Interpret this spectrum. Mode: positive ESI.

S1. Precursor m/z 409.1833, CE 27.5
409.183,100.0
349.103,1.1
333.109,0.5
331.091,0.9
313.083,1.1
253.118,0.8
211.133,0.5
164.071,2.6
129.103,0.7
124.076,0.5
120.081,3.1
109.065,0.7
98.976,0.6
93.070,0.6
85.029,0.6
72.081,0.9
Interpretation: Fragments with one fitting formula: 129.103 C6H13N2O+, 124.076 C7H10NO+, 120.081 C8H10N+, 109.065 C7H9O+, 93.070 C7H9+, 85.029 C4H5O2+, 72.081 C4H10N+. Candidate ion formulas, none certain: C17H25N6O6+ 0.26.

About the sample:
Organism listed for the study: Forsythia viridissima
Acquired on: Q Exactive
Title: Reference metabolome of Forsythia viridissima, several tissues, redundant spectra removed
